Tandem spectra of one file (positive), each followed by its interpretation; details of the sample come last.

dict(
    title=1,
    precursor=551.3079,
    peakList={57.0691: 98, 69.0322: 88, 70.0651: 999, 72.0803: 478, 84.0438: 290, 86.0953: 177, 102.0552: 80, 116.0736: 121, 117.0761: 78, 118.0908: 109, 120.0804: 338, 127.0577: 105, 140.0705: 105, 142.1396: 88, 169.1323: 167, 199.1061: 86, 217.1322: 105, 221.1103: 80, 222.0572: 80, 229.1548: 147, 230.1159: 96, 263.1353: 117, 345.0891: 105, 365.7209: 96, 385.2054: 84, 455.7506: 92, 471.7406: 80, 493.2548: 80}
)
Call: Fragments with one fitting formula: 120.0804 C8H10N+, 102.0552 C4H8NO2+, 84.0438 C4H6NO+, 72.0803 C4H10N+, 70.0651 C4H8N+, 57.0691 C4H9+. Possible markers: 120.0804 (phenylalanine immonium), 84.0438 (glutamate or glutamine fragment), 70.0651 (proline immonium). Elutes at 636 s.

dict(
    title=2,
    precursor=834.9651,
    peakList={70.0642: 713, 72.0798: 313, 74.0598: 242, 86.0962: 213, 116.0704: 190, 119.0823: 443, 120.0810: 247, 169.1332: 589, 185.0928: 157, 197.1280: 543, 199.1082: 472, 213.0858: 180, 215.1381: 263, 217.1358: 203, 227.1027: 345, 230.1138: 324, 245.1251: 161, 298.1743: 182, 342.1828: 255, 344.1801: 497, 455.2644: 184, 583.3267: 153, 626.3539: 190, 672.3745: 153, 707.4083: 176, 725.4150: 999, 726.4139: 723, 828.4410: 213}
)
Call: Fragments with one fitting formula: 120.0810 C8H10N+, 116.0704 C5H10NO2+, 86.0962 C5H12N+, 74.0598 C3H8NO+, 70.0642 C4H8N+. Possible markers: 120.0810 (phenylalanine immonium), 86.0962 (leucine or isoleucine immonium), 70.0642 (proline immonium). Elutes at 635 s.

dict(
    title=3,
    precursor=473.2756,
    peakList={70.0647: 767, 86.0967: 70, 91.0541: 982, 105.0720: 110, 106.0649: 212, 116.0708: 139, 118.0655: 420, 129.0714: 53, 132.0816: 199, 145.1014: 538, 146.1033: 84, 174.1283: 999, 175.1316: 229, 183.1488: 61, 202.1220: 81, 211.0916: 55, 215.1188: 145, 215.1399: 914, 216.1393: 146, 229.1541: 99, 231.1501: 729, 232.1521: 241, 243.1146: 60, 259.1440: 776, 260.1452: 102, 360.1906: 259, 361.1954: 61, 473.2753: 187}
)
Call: Best ion formula, uncertain: C25H37N4O5+. (p = 0.71). Elutes at 636 s.
Peak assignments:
473.2753 C25H37N4O5+ precursor
360.1906 C19H26N3O4+ (C6H11NO lost)
259.1440 C15H19N2O2+
231.1501 C14H19N2O+
229.1541 C11H21N2O3+
216.1393 C14H18NO+
215.1399 C10H19N2O3+
215.1188 C13H15N2O+
202.1220 C13H16NO+
183.1488 C10H19N2O+
174.1283 C12H16N+
145.1014 C11H13+
132.0816 C9H10N+
118.0655 C8H8N+
116.0708 C5H10NO2+
106.0649 C7H8N+
91.0541 C7H7+
86.0967 C5H12N+
70.0647 C4H8N+

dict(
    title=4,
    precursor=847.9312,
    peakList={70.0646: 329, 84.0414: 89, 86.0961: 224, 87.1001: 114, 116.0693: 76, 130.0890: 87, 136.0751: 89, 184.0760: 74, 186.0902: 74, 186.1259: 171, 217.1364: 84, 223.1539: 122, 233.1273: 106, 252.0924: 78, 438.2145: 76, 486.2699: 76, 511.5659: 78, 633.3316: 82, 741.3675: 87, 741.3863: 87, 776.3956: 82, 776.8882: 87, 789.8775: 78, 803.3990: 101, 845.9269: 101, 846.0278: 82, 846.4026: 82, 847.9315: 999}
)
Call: Fragments with one fitting formula: 86.0961 C5H12N+, 70.0646 C4H8N+. Possible markers: 70.0646 (proline immonium). Elutes at 635 s.

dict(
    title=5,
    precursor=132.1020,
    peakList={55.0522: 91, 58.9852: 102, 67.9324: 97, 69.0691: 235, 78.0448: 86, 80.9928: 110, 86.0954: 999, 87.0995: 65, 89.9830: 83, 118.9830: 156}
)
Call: Composition C6H14NO2+; not identified further. Elutes at 635 s.

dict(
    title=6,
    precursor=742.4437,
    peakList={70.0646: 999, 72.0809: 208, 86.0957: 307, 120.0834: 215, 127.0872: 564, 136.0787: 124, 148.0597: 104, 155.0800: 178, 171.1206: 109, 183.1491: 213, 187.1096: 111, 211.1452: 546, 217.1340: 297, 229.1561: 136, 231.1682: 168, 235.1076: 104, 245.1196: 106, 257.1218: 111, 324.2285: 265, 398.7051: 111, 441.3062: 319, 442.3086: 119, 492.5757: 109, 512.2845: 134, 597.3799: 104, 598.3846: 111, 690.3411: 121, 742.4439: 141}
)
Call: Fragments with one fitting formula: 127.0872 C6H11N2O+, 86.0957 C5H12N+, 72.0809 C4H10N+, 70.0646 C4H8N+. Possible markers: 86.0957 (leucine or isoleucine immonium), 70.0646 (proline immonium). Elutes at 633 s.

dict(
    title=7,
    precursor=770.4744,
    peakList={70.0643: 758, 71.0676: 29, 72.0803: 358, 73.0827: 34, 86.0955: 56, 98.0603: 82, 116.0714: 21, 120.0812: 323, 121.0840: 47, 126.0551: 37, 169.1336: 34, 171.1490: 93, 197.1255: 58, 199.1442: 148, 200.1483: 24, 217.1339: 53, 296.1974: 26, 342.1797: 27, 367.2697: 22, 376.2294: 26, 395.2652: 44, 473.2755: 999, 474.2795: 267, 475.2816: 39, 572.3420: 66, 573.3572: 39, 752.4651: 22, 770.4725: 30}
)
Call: Fragments with one fitting formula: 120.0812 C8H10N+, 98.0603 C5H8NO+, 72.0803 C4H10N+, 70.0643 C4H8N+. Possible markers: 120.0812 (phenylalanine immonium), 70.0643 (proline immonium). Elutes at 634 s.

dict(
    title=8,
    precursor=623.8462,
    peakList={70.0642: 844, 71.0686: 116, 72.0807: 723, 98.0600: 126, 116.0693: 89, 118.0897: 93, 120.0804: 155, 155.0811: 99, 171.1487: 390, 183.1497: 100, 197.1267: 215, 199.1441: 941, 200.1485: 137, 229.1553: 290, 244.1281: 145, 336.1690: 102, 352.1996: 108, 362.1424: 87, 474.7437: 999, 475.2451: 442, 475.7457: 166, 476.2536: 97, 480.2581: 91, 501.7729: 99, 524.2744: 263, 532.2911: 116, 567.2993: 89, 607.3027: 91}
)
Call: Fragments with one fitting formula: 120.0804 C8H10N+, 72.0807 C4H10N+, 70.0642 C4H8N+. Possible markers: 120.0804 (phenylalanine immonium), 70.0642 (proline immonium). Elutes at 630 s.

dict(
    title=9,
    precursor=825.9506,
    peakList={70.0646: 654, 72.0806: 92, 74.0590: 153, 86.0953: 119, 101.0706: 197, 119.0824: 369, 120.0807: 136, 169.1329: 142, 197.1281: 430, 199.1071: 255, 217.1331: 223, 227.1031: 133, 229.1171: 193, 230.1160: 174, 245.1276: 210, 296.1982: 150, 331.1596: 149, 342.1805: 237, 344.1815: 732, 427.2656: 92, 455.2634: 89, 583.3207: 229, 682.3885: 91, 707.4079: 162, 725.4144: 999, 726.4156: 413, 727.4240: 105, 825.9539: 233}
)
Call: Fragments with one fitting formula: 120.0807 C8H10N+, 101.0706 C4H9N2O+, 72.0806 C4H10N+, 70.0646 C4H8N+. Possible markers: 70.0646 (proline immonium). Elutes at 632 s.

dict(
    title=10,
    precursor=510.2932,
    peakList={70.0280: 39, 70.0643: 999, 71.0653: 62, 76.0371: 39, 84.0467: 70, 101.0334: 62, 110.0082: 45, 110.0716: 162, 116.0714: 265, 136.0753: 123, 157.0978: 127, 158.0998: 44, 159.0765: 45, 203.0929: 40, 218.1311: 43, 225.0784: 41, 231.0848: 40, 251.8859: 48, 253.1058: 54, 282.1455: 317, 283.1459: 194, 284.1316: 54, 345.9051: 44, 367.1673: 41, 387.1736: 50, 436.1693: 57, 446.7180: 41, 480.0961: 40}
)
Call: Likely formula C24H39N5O7 ([M+H]+, ion C24H40N5O7+). Likely class: Polypeptides. This scan alone may not settle the call. (p = 0.88). Elutes at 637 s.
Peak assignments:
367.1673 C21H23N2O4+ (C3H17N3O3 lost)
282.1455 C13H20N3O4+
203.0929 C10H11N4O+
159.0765 C6H11N2O3+
157.0978 C7H13N2O2+
136.0753 C8H10NO+
116.0714 C5H10NO2+
110.0716 C5H8N3+
110.0082 CH4NO5+
70.0643 C4H8N+
Candidates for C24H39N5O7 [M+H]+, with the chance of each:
CCC(C)C(NC(=O)C1CCCN1C(=O)C(CO)NC(=O)C1CCCN1)C(=O)N1CCCC1C(=O)O (in silico), p=13%
CCC(C)C(NC(=O)C1CCCN1C(=O)C1CCCN1C(=O)C(N)CO)C(=O)N1CCCC1C(=O)O (in silico), p=4%
something else, p=83%

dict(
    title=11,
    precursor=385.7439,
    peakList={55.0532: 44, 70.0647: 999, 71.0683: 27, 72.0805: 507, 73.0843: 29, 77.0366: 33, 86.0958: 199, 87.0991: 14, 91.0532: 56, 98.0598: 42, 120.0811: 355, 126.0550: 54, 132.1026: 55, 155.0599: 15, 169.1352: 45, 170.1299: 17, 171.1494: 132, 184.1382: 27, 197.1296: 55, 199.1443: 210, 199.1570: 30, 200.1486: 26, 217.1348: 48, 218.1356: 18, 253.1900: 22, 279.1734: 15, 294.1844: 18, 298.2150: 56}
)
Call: Fragments with one fitting formula: 132.1026 C6H14NO2+, 120.0811 C8H10N+, 86.0958 C5H12N+, 72.0805 C4H10N+, 70.0647 C4H8N+. Possible markers: 120.0811 (phenylalanine immonium), 86.0958 (leucine or isoleucine immonium), 70.0647 (proline immonium). Elutes at 635 s.

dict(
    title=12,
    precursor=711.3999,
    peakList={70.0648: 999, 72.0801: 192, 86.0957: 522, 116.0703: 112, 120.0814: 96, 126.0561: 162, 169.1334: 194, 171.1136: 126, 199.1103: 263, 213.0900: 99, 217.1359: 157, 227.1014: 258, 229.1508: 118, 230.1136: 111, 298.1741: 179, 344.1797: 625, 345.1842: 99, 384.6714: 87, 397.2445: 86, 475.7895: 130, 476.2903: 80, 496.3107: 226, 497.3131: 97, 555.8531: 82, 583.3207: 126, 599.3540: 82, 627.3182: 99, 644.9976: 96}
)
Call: Fragments with one fitting formula: 120.0814 C8H10N+, 116.0703 C5H10NO2+, 86.0957 C5H12N+, 72.0801 C4H10N+, 70.0648 C4H8N+. Possible markers: 86.0957 (leucine or isoleucine immonium), 70.0648 (proline immonium). Elutes at 638 s.

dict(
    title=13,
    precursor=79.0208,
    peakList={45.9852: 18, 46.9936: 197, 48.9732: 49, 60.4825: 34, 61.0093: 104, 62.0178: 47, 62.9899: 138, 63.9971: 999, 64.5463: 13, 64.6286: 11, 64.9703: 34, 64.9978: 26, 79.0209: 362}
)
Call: Likely Dimethyl sulfoxide, C[S+](C)[O-] (C2H6OS, [M+H]+). (p = 0.78). Elutes at 634 s.
Peak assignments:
79.0209 C2H7OS+ precursor
62.9899 CH3OS+ (CH4 lost)
Candidates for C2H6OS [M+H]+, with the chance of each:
Dimethyl sulfoxide, C[S+](C)[O-], p=78%
something else, p=22%

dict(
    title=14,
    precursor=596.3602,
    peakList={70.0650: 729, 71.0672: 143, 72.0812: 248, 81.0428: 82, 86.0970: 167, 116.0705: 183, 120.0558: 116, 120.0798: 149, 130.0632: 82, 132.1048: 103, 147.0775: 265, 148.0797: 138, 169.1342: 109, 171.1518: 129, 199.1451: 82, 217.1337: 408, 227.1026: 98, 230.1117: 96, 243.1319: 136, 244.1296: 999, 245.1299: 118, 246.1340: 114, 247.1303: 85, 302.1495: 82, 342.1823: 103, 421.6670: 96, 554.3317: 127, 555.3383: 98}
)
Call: Fragments with one fitting formula: 169.1342 C9H17N2O+, 116.0705 C5H10NO2+, 86.0970 C5H12N+, 72.0812 C4H10N+, 70.0650 C4H8N+. Possible markers: 86.0970 (leucine or isoleucine immonium), 70.0650 (proline immonium). Elutes at 636 s.

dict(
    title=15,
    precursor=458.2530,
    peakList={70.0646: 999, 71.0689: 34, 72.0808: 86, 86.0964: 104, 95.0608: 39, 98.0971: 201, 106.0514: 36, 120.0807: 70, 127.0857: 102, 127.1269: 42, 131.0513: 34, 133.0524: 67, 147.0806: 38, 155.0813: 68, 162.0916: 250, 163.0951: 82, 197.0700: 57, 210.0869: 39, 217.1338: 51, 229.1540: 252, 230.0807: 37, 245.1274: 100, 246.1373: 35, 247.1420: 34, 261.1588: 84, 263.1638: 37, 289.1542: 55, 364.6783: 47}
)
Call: Fragments with one fitting formula: 120.0807 C8H10N+, 98.0971 C6H12N+, 86.0964 C5H12N+, 72.0808 C4H10N+, 70.0646 C4H8N+. Possible markers: 70.0646 (proline immonium). Elutes at 638 s.

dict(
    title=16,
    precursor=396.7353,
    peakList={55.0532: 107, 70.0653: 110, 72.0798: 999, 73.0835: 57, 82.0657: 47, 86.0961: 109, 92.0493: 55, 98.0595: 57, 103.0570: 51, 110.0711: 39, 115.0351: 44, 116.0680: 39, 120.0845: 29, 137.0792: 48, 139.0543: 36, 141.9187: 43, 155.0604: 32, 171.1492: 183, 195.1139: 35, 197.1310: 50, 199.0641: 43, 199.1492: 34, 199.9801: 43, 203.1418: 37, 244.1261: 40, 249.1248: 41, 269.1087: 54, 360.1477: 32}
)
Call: Fragments with one fitting formula: 92.0493 C6H6N+, 86.0961 C5H12N+, 70.0653 C4H8N+. Elutes at 636 s.

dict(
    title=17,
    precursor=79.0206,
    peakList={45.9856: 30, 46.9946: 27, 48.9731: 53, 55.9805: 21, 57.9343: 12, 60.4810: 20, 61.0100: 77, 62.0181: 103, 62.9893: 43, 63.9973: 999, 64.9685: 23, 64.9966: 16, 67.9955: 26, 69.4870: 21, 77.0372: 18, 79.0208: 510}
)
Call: Likely Dimethyl sulfoxide, C[S+](C)[O-] (C2H6OS, [M+H]+). (p = 0.78). Elutes at 633 s.
Peak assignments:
79.0208 C2H7OS+ precursor
62.9893 CH3OS+ (CH4 lost)
61.0100 C2H5S+ (H2O lost)
Candidates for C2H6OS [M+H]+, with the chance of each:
Dimethyl sulfoxide, C[S+](C)[O-], p=78%
something else, p=22%

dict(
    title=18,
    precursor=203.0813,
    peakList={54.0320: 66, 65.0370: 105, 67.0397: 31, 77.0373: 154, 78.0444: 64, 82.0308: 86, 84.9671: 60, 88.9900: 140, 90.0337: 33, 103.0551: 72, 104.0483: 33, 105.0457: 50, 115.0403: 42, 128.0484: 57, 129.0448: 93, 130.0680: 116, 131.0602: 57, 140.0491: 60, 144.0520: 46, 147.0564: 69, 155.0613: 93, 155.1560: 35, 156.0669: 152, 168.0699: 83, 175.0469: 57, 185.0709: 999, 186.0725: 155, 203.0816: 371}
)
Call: Tentatively Vasicinone, O=c1c2ccccc2nc2n1CCC2O (C11H10N2O2, [M+H]+). (p = 0.61). Elutes at 637 s.
Peak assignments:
203.0816 C11H11N2O2+ precursor
185.0709 C11H9N2O+ (H2O lost)
155.0613 C10H7N2+ (CH4O2 lost)
140.0491 C10H6N+ (CH5NO2 lost)
131.0602 C8H7N2+ (C3H4O2 lost)
129.0448 C8H5N2+ (C3H6O2 lost)
105.0457 C6H5N2+ (C5H6O2 lost)
103.0551 C8H7+ (C3H4N2O2 lost)
Candidates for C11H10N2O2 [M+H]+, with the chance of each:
Vasicinone, O=c1c2ccccc2nc2n1CCC2O, p=61%
something else, p=39%

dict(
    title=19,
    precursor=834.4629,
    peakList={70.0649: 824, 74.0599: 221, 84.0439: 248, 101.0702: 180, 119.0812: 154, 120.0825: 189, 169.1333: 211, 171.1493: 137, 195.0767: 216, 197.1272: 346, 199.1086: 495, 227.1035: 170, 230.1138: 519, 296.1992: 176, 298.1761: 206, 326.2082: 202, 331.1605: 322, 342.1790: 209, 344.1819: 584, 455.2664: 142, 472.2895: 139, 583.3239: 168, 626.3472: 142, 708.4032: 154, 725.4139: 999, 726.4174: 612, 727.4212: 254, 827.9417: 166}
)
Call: Fragments with one fitting formula: 119.0812 C4H11N2O2+, 101.0702 C4H9N2O+, 84.0439 C4H6NO+, 74.0599 C3H8NO+, 70.0649 C4H8N+. Possible markers: 84.0439 (glutamate or glutamine fragment), 70.0649 (proline immonium). Elutes at 634 s.

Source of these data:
Species: Pseudomonas aeruginosa
Instrument: timsTOF Pro
Sample metadata: material: bacterial cell pellet; strain: isolate F1764; medium: LB medium; method: reversed-phase C18 LC-MS, ESI positive, timsTOF Pro; extract: methanol; time: grown to OD600 about 2
Title: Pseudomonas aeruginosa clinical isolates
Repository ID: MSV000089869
